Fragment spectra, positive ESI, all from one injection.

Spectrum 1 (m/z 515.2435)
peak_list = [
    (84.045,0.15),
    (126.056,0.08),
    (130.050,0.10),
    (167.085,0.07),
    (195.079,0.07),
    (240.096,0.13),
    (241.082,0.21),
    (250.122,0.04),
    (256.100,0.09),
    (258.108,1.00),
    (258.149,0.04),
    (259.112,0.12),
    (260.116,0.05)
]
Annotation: By mass alone: 84.045 C4H6NO+. Tentative formulas, best first: C27H35N2O8+ (score 0.08, explains 97%). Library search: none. It comes off at 102 s.

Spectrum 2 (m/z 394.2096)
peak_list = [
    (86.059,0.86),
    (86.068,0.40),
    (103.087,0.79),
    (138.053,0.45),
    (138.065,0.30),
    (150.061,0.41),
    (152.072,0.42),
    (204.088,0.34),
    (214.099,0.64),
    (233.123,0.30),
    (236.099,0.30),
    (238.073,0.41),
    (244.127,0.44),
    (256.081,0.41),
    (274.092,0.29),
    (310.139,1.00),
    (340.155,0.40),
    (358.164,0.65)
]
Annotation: By mass alone: 103.087 C4H11N2O+, 86.059 C4H8NO+. Formula: undetermined. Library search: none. It comes off at 78 s.

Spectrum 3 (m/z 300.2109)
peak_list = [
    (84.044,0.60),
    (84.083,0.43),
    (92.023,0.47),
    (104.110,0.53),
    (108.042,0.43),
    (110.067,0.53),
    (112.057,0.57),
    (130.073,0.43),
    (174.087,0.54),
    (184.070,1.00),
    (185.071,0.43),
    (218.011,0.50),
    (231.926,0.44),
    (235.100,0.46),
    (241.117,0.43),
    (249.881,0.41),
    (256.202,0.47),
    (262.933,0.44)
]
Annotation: By mass alone: 84.083 C5H10N+. Formula: undetermined. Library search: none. It comes off at 85 s.

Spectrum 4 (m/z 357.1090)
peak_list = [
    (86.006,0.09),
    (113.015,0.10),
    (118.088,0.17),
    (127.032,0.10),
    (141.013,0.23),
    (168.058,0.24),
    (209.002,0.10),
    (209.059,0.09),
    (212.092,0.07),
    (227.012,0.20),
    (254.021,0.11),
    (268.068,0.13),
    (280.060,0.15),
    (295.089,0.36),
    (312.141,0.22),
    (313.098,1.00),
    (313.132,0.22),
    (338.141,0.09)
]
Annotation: By mass alone: 118.088 C5H12NO2+. Tentative formulas, best first: C16H16F3N2O4+ (score 0.11, explains 85%). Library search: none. It comes off at 70 s.

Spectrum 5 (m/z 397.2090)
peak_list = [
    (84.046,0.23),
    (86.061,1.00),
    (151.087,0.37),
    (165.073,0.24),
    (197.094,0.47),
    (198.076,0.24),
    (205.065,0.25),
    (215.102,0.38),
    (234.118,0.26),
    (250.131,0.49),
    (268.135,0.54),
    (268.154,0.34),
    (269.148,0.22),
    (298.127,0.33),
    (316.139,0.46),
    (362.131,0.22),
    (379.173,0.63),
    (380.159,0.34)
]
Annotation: By mass alone: 86.061 C4H8NO+, 84.046 C4H6NO+. Formula: undetermined. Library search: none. It comes off at 98 s.

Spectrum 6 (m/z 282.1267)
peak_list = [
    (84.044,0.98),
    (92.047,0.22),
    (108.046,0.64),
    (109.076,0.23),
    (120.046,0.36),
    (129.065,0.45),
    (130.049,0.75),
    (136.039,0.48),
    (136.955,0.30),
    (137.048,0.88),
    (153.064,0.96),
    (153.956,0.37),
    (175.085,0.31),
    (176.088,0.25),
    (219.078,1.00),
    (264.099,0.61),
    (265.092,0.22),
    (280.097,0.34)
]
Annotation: Formula: undetermined. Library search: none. It comes off at 114 s.

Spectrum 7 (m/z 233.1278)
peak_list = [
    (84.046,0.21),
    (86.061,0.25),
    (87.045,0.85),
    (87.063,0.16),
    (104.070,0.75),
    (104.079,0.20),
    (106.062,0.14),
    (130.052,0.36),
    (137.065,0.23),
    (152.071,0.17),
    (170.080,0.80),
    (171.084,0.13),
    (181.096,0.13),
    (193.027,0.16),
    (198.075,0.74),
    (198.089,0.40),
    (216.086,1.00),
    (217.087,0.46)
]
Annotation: Precursor loses H2O + NH3 to 198.089. By mass alone: 104.070 C4H10NO2+, 87.045 C4H7O2+, 86.061 C4H8NO+, 84.046 C4H6NO+. Formula: undetermined. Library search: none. It comes off at 86 s.

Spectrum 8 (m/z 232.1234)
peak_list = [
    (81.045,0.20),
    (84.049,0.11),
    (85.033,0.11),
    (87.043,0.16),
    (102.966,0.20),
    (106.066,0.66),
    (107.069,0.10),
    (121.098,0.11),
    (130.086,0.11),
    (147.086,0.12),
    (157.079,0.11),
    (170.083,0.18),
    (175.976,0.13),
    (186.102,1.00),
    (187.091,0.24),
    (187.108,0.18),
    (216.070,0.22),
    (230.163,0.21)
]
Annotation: By mass alone: 81.045 C4H5N2+. Formula: undetermined. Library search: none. It comes off at 106 s.

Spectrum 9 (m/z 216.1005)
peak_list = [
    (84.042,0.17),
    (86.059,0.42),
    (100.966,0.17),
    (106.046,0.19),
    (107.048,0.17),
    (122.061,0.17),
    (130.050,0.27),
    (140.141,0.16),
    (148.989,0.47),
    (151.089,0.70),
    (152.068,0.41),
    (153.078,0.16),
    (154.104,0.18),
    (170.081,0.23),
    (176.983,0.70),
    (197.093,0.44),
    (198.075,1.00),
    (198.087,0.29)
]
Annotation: Precursor loses H2O to 198.087. By mass alone: 86.059 C4H8NO+. Formula: undetermined. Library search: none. It comes off at 89 s.

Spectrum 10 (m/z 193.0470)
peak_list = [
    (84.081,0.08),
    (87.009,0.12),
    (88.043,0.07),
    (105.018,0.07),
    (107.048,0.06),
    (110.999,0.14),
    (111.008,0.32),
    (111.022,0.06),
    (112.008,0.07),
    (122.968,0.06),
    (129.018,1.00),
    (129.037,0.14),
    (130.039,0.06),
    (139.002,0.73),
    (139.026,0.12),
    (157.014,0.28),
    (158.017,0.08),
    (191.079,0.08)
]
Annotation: By mass alone: 105.018 C3H5O4+, 87.009 C3H3O3+. Formula: undetermined. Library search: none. It comes off at 96 s.

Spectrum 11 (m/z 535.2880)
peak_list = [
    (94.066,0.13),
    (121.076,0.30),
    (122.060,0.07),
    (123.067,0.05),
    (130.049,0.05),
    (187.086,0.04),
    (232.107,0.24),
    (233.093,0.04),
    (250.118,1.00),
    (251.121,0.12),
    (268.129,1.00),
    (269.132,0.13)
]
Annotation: Tentative formulas, best first: C28H43N2O6S+ (score 0.09, explains 100%). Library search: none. It comes off at 109 s.

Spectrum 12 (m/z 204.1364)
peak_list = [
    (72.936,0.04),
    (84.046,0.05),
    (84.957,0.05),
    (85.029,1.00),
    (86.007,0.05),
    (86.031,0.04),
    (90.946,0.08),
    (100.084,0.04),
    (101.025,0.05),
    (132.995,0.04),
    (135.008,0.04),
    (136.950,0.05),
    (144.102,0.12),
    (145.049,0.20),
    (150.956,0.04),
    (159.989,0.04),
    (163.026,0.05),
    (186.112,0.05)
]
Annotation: Tentative formulas, best first: C8H18N3O3+ (score 0.10, explains 41%). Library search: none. It comes off at 82 s.

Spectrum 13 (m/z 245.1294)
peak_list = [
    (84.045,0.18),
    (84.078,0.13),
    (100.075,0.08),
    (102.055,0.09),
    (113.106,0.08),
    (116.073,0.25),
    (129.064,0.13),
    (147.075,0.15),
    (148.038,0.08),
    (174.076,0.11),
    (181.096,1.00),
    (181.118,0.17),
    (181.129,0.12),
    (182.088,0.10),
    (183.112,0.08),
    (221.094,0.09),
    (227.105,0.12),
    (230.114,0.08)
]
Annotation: By mass alone: 113.106 C6H13N2+, 102.055 C4H8NO2+. Tentative formulas, best first: C14H17N2O2+ (score 0.18, explains 40%). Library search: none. It comes off at 68 s.

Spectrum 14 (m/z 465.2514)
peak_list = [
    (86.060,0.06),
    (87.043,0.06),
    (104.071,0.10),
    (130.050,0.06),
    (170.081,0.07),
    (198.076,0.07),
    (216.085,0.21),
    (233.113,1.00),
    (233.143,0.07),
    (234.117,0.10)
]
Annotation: By mass alone: 104.071 C4H10NO2+, 87.043 C4H7O2+, 86.060 C4H8NO+. Formula: undetermined. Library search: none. It comes off at 90 s.

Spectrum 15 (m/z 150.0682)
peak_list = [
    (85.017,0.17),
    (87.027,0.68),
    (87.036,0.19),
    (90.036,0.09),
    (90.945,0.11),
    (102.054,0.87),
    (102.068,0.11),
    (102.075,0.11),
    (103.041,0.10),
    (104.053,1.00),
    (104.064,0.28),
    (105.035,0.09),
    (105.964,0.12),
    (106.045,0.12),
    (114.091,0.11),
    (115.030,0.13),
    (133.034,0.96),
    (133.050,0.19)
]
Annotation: Precursor loses H2O + NH3 to 115.030, HCl to 114.091. Formula: undetermined. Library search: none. It comes off at 81 s.
